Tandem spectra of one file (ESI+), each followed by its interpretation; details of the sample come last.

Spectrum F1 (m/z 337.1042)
337.105: 1.00 [C18H18NaO5+ (precursor)]
135.116: 0.05 [C10H15+]
109.101: 0.07 [C8H13+]
104.107: 0.07
95.086: 0.09 [C7H11+]
93.070: 0.08 [C7H9+]
92.878: 0.05
83.085: 0.04 [C6H11+]
81.070: 0.11 [C6H9+]
67.055: 0.21 [C5H7+]
65.991: 0.04
55.055: 0.06 [C4H7+]
ID: Tentative composition C18H18NaO5+. RT = 6.0 min

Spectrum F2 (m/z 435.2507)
435.250: 0.43 [C21H40O7P+ (precursor)]
340.384: 0.04
328.034: 0.04
300.261: 0.04
299.257: 0.56 [C18H35O3+]
211.037: 0.12 [C6H12O6P+]
193.026: 0.14 [C6H10O5P+]
169.026: 0.04 [C4H10O5P+]
155.011: 1.00 [C3H8O5P+]
137.000: 0.78 [C3H6O4P+]
123.117: 0.08 [C9H15+]
111.117: 0.05 [C8H15+]
109.101: 0.15 [C8H13+]
98.984: 0.35 [H4O4P+]
97.101: 0.04 [C7H13+]
95.086: 0.25 [C7H11+]
84.081: 0.03
83.086: 0.07 [C6H11+]
81.070: 0.18 [C6H9+]
71.086: 0.08 [C5H11+]
69.070: 0.15 [C5H9+]
67.055: 0.07 [C5H7+]
60.001: 0.03
57.070: 0.14 [C4H9+]
57.034: 0.16 [C3H5O+]
ID: Tentatively the lipid LPG 15:0 (C21H43O9P, [M+H-2H2O]+). RT = 6.1 min

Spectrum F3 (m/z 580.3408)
542.412: 0.07
530.728: 0.07
350.709: 0.06
308.093: 0.10
288.831: 0.05
259.068: 0.06
233.059: 0.11
179.049: 1.00
162.022: 0.79 [C5H8NO3S+]
149.133: 0.12 [C11H17+]
144.011: 0.09 [C5H6NO2S+]
135.117: 0.10 [C10H15+]
121.101: 0.09 [C9H13+]
109.101: 0.09 [C8H13+]
104.107: 0.48 [C5H14NO+]
95.086: 0.23 [C7H11+]
81.070: 0.50 [C6H9+]
76.022: 0.54 [C2H6NS+]
69.070: 0.07 [C5H9+]
67.055: 0.05 [C5H7+]
59.049: 0.06 [C3H7O+]
55.046: 0.05
ID: [M+H]+ of C30H49N3O6S; a weak lead is CC(C)=CCCC(C)=CCCC(C)=CCCC(C)=CCSCC(NC(=O)CCC(N)C(=O)O)C(=O)NCC(=O)O or something close to it. RT = 6.1 min.
Chance of each structure for C30H49N3O6S [M+H]+: CC(C)=CCCC(C)=CCCC(C)=CCCC(C)=CCSCC(NC(=O)CCC(N)C(=O)O)C(=O)NCC(=O)O 52%; CC(C)=CCCC(C)=CCCC(C)=CCCC(C)=CCNC(CCC(=O)NC(CS)C(=O)NCC(=O)O)C(=O)O 8%; not listed 40%

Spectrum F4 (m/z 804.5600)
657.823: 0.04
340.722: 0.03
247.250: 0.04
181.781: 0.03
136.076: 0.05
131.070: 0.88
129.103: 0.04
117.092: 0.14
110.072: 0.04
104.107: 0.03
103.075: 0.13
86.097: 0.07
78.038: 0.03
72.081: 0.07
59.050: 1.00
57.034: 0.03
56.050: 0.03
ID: Fragments with one fitting formula: 136.076 C8H10NO+, 131.070 C6H11O3+, 117.092 C6H13O2+, 103.075 C5H11O2+, 86.097 C5H12N+, 72.081 C4H10N+, 59.050 C3H7O+. Formula: undetermined. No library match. RT = 6.1 min

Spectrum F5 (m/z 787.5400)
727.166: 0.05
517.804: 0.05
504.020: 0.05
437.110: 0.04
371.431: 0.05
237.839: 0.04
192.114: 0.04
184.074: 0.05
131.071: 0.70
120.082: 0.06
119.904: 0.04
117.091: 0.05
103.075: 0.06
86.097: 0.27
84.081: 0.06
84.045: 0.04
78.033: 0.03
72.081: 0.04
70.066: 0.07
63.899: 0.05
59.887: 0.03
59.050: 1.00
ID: Fragments with one fitting formula: 131.071 C6H11O3+, 120.082 C8H10N+, 103.075 C5H11O2+, 86.097 C5H12N+, 84.081 C5H10N+, 70.066 C4H8N+, 59.050 C3H7O+. Formula: undetermined. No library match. RT = 6.1 min

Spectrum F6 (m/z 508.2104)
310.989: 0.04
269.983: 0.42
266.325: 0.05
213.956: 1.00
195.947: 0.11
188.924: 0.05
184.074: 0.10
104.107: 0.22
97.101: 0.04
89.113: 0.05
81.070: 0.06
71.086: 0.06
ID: Fragments with one fitting formula: 104.107 C5H14NO+, 81.070 C6H9+, 71.086 C5H11+. Possible markers: 104.107 (choline). Tentative formulas, best first: C18H35N3NaO12+ (score 0.37, explains 80%). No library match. RT = 6.2 min

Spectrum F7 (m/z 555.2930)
317.064: 0.05 [C9H18O10P+]
314.278: 0.05
313.274: 0.57 [C19H37O3+]
239.238: 0.07 [C16H31O+]
155.011: 1.00 [C3H8O5P+]
123.117: 0.04 [C9H15+]
109.101: 0.10 [C8H13+]
98.984: 0.29 [H4O4P+]
97.101: 0.05 [C7H13+]
95.086: 0.15 [C7H11+]
85.101: 0.09 [C6H13+]
83.086: 0.10 [C6H11+]
81.070: 0.10 [C6H9+]
81.034: 0.05 [C5H5O+]
71.086: 0.16 [C5H11+]
69.070: 0.02
67.055: 0.04 [C5H7+]
57.070: 0.19 [C4H9+]
ID: Probably LPI 16:0, C25H49O12P, as [M+H-H2O]+. RT = 6.2 min

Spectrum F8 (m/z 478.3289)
478.330: 1.00 [C24H49NO6P+ (precursor)]
419.256: 0.13 [C21H40O6P+]
330.824: 0.02
184.074: 0.05 [C5H15NO4P+]
181.025: 0.03
163.016: 0.24 [C5H8O4P+]
160.840: 0.03
125.000: 0.22 [C2H6O4P+]
116.932: 0.02
105.860: 0.02
104.107: 0.04 [C5H14NO+]
95.086: 0.03
86.097: 0.95 [C5H12N+]
85.101: 0.03
83.086: 0.03
81.070: 0.02
71.086: 0.05 [C5H11+]
71.073: 0.04
57.070: 0.05 [C4H9+]
55.055: 0.02
ID: Probably LPC 16:0, C24H50NO7P, as [M+H-H2O]+. RT = 6.2 min

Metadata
Organism: Mus musculus
Mass spectrometer: Q Exactive
Preparation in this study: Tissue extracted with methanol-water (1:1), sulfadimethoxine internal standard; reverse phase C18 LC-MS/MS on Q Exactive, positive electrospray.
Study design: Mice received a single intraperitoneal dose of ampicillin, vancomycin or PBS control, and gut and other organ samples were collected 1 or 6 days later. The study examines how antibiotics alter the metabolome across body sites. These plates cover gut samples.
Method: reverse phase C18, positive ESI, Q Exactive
Extract: methanol-water (1:1)
Project: ABX 3D Mouse Plates 1-16
MassIVE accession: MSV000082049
